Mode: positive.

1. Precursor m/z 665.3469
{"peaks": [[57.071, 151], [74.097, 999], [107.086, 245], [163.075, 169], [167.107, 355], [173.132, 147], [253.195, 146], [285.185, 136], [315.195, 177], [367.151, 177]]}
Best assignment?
By mass alone: 107.086 C8H11+. tR 615 s.

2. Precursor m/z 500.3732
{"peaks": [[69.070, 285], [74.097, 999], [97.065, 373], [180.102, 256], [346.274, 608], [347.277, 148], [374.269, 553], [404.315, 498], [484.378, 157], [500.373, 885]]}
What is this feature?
Tentative composition C31H50NO4+. tR 617 s.
Peak assignments: 69.070 C5H9+; 74.097 C4H12N+; 97.065 C6H9O+; 180.102 C10H14NO2+; 374.269 C23H36NO3+; 404.315 C25H42NO3+ (C6H8O lost); 500.373 C31H50NO4+ (precursor)

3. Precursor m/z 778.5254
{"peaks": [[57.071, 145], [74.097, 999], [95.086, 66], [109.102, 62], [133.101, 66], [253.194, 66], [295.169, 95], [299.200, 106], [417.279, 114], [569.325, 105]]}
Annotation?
By mass alone: 109.102 C8H13+, 95.086 C7H11+, 74.097 C4H12N+. tR 624 s.

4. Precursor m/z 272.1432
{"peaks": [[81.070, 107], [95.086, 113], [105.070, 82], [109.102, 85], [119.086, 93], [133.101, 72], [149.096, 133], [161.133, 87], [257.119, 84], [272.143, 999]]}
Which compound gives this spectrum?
By mass alone: 161.133 C12H17+, 119.086 C9H11+, 109.102 C8H13+, 105.070 C8H9+, 95.086 C7H11+, 81.070 C6H9+. tR 620 s.

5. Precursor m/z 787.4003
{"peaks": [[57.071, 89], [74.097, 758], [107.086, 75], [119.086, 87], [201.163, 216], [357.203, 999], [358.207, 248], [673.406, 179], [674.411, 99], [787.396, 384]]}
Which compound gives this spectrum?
By mass alone: 119.086 C9H11+, 107.086 C8H11+, 74.097 C4H12N+. tR 619 s.

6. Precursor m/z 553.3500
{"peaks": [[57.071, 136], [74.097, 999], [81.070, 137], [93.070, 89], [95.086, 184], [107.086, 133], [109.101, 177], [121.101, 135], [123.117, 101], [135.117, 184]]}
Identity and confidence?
Tentative composition C32H50NaO6+. This ion alone may not settle the call. tR 616 s.
Peak assignments: 57.071 C4H9+; 81.070 C6H9+; 93.070 C7H9+; 95.086 C7H11+; 107.086 C8H11+; 109.101 C8H13+

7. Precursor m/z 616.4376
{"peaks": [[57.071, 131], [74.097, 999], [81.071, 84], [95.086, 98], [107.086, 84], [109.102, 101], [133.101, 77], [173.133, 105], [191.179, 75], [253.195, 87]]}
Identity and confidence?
Tentative composition C40H58NO4+. This ion alone may not settle the call. tR 623 s.
Peak assignments: 57.071 C4H9+; 74.097 C4H12N+; 81.071 C6H9+; 95.086 C7H11+; 107.086 C8H11+; 109.102 C8H13+; 191.179 C14H23+; 253.195 C19H25+

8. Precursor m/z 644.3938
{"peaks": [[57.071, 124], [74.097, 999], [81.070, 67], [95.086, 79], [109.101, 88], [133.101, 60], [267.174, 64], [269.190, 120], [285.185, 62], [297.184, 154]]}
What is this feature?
By mass alone: 109.101 C8H13+, 95.086 C7H11+, 81.070 C6H9+, 74.097 C4H12N+. tR 618 s.

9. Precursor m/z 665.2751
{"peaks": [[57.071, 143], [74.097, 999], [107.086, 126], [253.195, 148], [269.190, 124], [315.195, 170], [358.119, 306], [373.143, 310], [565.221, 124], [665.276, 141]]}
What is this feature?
By mass alone: 107.086 C8H11+, 74.097 C4H12N+. tR 612 s.

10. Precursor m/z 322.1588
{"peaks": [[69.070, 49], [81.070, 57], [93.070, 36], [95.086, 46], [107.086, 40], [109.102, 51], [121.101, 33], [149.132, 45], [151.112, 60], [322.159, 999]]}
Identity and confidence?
By mass alone: 151.112 C10H15O+, 149.132 C11H17+, 109.102 C8H13+, 107.086 C8H11+, 95.086 C7H11+, 93.070 C7H9+, 81.070 C6H9+. tR 609 s.

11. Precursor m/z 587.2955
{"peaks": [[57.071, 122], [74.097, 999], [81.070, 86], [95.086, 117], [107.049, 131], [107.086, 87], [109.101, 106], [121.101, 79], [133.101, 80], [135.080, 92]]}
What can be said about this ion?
By mass alone: 135.080 C9H11O+, 109.101 C8H13+, 107.086 C8H11+, 107.049 C7H7O+, 95.086 C7H11+, 81.070 C6H9+, 74.097 C4H12N+. Tentative formulas, best first: C31H43N2O9+, score 0.20. tR 621 s.

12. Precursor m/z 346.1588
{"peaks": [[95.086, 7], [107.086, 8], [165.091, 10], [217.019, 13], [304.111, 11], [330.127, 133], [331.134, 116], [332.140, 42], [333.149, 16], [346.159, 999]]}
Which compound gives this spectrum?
By mass alone: 165.091 C10H13O2+, 107.086 C8H11+, 95.086 C7H11+. tR 626 s.

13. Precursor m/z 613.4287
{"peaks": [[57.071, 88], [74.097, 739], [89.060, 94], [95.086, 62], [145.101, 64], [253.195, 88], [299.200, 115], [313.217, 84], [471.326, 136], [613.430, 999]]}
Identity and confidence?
The ion is C32H62NaO9+. This ion alone may not settle the call. tR 624 s.

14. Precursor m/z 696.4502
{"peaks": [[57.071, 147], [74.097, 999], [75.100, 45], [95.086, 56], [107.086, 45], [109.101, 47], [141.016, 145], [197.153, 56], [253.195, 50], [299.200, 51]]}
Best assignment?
By mass alone: 95.086 C7H11+, 74.097 C4H12N+. tR 618 s.

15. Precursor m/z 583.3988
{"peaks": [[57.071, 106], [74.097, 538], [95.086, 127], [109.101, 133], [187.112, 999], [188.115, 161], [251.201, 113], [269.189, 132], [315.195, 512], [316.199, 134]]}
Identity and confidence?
By mass alone: 109.101 C8H13+, 95.086 C7H11+, 74.097 C4H12N+. tR 618 s.

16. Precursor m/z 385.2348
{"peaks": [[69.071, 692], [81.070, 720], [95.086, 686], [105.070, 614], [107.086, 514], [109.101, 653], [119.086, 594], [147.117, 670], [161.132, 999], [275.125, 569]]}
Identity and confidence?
Tentative composition C22H34NaO4+. tR 603 s.
Peak assignments: 69.071 C5H9+; 81.070 C6H9+; 95.086 C7H11+; 105.070 C8H9+; 107.086 C8H11+; 109.101 C8H13+; 119.086 C9H11+; 161.132 C12H17+; 275.125 C14H20NaO4+

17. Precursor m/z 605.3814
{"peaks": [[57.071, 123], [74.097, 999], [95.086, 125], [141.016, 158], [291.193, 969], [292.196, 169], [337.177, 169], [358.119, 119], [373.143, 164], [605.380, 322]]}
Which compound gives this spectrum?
By mass alone: 95.086 C7H11+, 74.097 C4H12N+. tR 618 s.

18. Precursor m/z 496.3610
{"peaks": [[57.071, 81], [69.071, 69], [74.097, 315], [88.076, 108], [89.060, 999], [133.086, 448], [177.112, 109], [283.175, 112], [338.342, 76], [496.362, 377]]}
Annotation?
By mass alone: 89.060 C4H9O2+, 88.076 C4H10NO+. tR 605 s.

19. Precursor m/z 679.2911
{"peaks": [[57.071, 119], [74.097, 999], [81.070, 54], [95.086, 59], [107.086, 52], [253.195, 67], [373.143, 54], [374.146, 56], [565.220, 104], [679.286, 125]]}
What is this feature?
By mass alone: 107.086 C8H11+, 95.086 C7H11+, 81.070 C6H9+, 74.097 C4H12N+. tR 617 s.

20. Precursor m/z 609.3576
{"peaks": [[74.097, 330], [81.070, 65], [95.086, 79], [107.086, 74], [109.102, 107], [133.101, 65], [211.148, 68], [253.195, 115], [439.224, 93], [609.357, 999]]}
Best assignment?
By mass alone: 109.102 C8H13+, 107.086 C8H11+, 95.086 C7H11+, 81.070 C6H9+. tR 602 s.

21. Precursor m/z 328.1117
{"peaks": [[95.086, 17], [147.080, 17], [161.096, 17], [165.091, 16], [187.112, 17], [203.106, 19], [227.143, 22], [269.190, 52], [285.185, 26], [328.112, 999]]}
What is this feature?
By mass alone: 161.096 C11H13O+, 147.080 C10H11O+, 95.086 C7H11+. tR 621 s.

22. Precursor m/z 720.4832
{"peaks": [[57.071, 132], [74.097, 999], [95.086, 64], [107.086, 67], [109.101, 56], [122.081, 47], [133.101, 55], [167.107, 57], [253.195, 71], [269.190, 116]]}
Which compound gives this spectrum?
By mass alone: 109.101 C8H13+, 107.086 C8H11+, 95.086 C7H11+. Tentative formulas, best first: C44H66NO7+, score 0.36. tR 614 s.

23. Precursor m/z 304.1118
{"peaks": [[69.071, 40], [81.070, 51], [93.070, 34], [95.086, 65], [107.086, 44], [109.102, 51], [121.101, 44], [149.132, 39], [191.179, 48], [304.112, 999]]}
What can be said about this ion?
By mass alone: 149.132 C11H17+, 109.102 C8H13+, 107.086 C8H11+, 95.086 C7H11+, 93.070 C7H9+, 81.070 C6H9+. Tentative formulas, best first: C15H18N3O2S+, score 0.11. tR 609 s.

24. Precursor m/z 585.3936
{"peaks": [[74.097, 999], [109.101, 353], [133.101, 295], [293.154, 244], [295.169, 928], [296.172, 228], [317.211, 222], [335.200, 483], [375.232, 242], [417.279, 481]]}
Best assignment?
By mass alone: 109.101 C8H13+, 74.097 C4H12N+. tR 615 s.

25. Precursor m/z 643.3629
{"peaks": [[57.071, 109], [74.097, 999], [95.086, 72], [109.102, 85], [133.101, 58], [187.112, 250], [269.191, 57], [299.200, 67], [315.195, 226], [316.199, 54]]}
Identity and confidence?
By mass alone: 109.102 C8H13+, 95.086 C7H11+, 74.097 C4H12N+. tR 623 s.

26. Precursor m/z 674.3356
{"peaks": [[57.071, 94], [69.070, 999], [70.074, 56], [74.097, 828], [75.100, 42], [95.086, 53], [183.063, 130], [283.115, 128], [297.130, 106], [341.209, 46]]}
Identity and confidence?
By mass alone: 95.086 C7H11+, 74.097 C4H12N+. tR 617 s.

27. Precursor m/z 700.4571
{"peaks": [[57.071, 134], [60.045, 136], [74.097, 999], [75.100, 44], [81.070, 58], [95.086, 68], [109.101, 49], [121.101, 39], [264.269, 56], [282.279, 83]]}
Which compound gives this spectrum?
By mass alone: 95.086 C7H11+, 81.070 C6H9+, 74.097 C4H12N+. Tentative formulas, best first: C44H62NO6+, score 0.38. tR 619 s.

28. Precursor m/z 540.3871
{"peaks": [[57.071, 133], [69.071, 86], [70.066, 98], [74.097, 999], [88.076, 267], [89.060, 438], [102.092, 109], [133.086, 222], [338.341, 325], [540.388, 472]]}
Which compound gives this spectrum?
By mass alone: 102.092 C5H12NO+, 89.060 C4H9O2+, 88.076 C4H10NO+, 74.097 C4H12N+. Tentative formulas, best first: C28H55NNaO7+, score 0.23. tR 607 s.

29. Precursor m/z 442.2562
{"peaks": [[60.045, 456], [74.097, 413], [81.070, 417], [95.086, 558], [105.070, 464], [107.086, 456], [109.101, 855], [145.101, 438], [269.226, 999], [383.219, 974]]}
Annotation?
By mass alone: 109.101 C8H13+, 107.086 C8H11+, 105.070 C8H9+, 95.086 C7H11+, 81.070 C6H9+, 74.097 C4H12N+. tR 608 s.

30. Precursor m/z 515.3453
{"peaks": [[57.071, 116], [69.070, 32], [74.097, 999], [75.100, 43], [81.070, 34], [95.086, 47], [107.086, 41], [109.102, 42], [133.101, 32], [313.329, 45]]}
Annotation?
By mass alone: 74.097 C4H12N+. Tentative formulas, best first: C28H48N2NaO5+, score 0.08. tR 608 s.

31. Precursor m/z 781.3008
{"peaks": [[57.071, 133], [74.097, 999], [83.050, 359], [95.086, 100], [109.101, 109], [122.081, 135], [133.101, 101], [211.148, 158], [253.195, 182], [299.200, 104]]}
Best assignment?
By mass alone: 122.081 C4H12NO3+, 109.101 C8H13+, 95.086 C7H11+, 83.050 C5H7O+, 74.097 C4H12N+. tR 617 s.

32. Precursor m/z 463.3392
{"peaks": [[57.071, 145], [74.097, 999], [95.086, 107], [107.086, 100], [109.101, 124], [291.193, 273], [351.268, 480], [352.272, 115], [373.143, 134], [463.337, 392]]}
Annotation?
By mass alone: 109.101 C8H13+, 107.086 C8H11+, 95.086 C7H11+, 74.097 C4H12N+. tR 624 s.

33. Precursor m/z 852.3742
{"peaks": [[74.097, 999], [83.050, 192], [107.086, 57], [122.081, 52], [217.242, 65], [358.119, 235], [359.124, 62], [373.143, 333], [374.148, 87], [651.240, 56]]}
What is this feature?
By mass alone: 122.081 C4H12NO3+, 107.086 C8H11+, 83.050 C5H7O+, 74.097 C4H12N+. tR 626 s.

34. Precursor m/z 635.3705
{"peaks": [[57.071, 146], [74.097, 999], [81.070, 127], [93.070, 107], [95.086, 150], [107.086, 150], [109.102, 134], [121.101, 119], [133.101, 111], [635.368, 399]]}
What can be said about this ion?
By mass alone: 109.102 C8H13+, 107.086 C8H11+, 95.086 C7H11+, 93.070 C7H9+, 81.070 C6H9+. tR 601 s.

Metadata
Source given for the study: environmental samples
Acquired on: Q Exactive HF
Preparation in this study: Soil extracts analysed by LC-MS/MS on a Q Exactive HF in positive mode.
Material: forest soil
Setting: forest
Method: positive mode LC-MS/MS, Q Exactive HF
Study: Tuebingen Forest Soil Meta-Metabolome
